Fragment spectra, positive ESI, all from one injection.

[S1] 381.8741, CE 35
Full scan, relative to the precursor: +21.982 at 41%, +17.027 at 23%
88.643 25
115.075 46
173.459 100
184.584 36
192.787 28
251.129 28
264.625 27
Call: Reads as inorganic or metal-containing ion. This scan alone may not settle the call. Observed at 12.7 min.

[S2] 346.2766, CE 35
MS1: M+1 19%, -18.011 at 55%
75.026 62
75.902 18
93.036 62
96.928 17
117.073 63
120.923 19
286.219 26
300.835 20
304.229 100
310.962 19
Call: Losses from the precursor: C3H6 to 304.229. Formula candidates: C19H40NO2S+, score 0.22. Observed at 12.7 min.

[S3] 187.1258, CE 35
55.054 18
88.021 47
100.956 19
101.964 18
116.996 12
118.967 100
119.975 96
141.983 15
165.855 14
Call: Ion formula probably C9H19N2S+. Much of the strong signal is not assigned to this ion. The spectrum may be mixed. Observed at 12.5 min.

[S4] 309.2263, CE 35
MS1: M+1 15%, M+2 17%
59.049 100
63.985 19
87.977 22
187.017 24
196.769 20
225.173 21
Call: [M+H]+ of C15H32O6; best candidate, uncertain: PPG (5), CC(O)COC(C)COC(C)COC(C)COC(C)CO. Much of the strong signal is not assigned to this ion. Observed at 12.5 min.

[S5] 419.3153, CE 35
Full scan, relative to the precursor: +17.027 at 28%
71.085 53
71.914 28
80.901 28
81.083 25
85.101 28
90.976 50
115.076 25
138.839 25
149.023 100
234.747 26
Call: Ion formula probably C26H43O4+. Observed at 12.4 min.

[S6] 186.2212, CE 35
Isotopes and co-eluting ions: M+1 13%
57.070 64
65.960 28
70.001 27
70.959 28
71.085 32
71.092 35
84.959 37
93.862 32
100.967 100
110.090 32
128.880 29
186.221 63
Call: Ion formula probably C12H28N+. Much of the strong signal is not assigned to this ion. Observed at 12.4 min.

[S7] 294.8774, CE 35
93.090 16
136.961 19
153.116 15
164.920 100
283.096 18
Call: Reads as inorganic or metal-containing ion. This scan alone may not settle the call. Observed at 12.5 min.

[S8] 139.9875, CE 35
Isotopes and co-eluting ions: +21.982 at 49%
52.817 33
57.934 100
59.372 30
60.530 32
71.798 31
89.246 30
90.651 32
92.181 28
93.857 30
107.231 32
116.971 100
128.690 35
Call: Reads as inorganic or metal-containing ion. This scan alone may not settle the call. Observed at 12.4 min.

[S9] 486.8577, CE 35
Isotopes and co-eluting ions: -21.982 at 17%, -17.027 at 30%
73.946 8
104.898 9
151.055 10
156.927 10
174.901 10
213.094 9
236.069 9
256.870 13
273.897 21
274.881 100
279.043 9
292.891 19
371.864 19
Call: Reads as inorganic or metal-containing ion. Observed at 12.7 min.

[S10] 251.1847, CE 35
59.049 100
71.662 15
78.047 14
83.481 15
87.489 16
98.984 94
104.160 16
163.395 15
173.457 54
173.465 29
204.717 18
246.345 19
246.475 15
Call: Ion formula C12H27O5+; adduct and structure open. This scan alone may not settle the call. Much of the strong signal is not assigned to this ion. The spectrum may be mixed. Observed at 12.4 min.

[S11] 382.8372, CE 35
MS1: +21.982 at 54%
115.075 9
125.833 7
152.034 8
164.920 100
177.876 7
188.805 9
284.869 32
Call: Reads as inorganic or metal-containing ion. This scan alone may not settle the call. Observed at 12.6 min.

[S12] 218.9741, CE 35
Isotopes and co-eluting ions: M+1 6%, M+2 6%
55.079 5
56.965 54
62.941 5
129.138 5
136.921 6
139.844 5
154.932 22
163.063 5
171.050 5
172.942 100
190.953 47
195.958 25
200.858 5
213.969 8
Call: Reads as inorganic or metal-containing ion. Observed at 12.6 min.

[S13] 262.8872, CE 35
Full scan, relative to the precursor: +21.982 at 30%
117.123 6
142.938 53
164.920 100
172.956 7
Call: Reads as inorganic or metal-containing ion. This scan alone may not settle the call. Observed at 12.6 min.

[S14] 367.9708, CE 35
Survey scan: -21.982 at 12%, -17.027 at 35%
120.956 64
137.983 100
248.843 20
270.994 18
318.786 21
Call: Reads as inorganic or metal-containing ion. Observed at 12.6 min.

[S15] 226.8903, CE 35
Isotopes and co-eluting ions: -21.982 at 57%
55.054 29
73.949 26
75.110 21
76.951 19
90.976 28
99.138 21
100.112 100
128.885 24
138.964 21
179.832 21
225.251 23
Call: Not annotated. Observed at 12.6 min.

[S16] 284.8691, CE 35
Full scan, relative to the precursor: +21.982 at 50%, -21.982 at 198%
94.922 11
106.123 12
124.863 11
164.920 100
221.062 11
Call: Reads as inorganic or metal-containing ion. Observed at 12.5 min.

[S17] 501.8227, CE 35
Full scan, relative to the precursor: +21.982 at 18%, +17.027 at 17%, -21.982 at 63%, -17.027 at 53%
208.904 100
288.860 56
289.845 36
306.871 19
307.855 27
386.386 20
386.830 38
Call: Reads as inorganic or metal-containing ion. Observed at 12.6 min.

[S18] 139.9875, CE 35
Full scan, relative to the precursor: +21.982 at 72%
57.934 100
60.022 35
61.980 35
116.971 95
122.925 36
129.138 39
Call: Reads as inorganic or metal-containing ion. Observed at 12.7 min.

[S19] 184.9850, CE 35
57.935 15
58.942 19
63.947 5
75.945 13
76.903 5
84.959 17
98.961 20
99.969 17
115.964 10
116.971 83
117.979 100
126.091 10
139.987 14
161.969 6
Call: Reads as inorganic or metal-containing ion. Observed at 12.6 min.

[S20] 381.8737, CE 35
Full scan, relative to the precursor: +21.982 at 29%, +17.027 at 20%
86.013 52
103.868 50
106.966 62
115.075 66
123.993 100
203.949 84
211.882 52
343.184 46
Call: Reads as inorganic or metal-containing ion. This scan alone may not settle the call. Observed at 12.6 min.

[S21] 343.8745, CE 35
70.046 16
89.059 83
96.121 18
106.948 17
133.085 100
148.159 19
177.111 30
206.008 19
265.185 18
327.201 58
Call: Unknown. The spectrum may be mixed. Observed at 12.4 min.

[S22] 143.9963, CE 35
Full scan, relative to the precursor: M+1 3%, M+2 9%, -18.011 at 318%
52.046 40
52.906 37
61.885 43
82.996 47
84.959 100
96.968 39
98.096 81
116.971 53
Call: Reads as inorganic or metal-containing ion. Observed at 12.4 min.

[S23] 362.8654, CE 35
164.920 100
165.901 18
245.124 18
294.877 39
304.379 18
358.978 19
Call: Reads as inorganic or metal-containing ion. Observed at 12.5 min.

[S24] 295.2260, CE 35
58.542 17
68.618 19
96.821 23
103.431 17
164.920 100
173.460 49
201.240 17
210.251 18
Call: Ion formula probably C18H31O3+. This scan alone may not settle the call. Much of the strong signal is not assigned to this ion. The spectrum may be mixed. Observed at 12.4 min.

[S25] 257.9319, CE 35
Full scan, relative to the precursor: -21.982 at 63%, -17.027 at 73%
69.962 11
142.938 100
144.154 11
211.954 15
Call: Reads as inorganic or metal-containing ion. Observed at 12.7 min.

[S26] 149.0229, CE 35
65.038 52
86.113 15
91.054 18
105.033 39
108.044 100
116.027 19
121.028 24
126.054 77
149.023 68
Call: Ion formula C8H5O3+; adduct and structure open. May be an in-source fragment. Much of the strong signal is not assigned to this ion. The spectrum may be mixed. Observed at 12.5 min.

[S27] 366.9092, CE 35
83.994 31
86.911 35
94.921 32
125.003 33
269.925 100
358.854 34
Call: Reads as inorganic or metal-containing ion. Observed at 12.6 min.

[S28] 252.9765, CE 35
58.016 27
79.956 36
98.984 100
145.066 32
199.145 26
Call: Reads as inorganic or metal-containing ion. This scan alone may not settle the call. The spectrum may be mixed. Observed at 12.7 min.

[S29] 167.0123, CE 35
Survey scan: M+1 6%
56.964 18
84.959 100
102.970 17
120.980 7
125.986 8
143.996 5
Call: Reads as inorganic or metal-containing ion. Observed at 12.4 min.

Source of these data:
Species: Homo sapiens
MS platform: Obitrap ID-X Tribrid
Sample: material: tibial bone; time: 219 days post-mortem; clinical group: deceased body donor; decomposition stage: Skeletonised; method: HILIC, positive ESI, metabolomics
Title: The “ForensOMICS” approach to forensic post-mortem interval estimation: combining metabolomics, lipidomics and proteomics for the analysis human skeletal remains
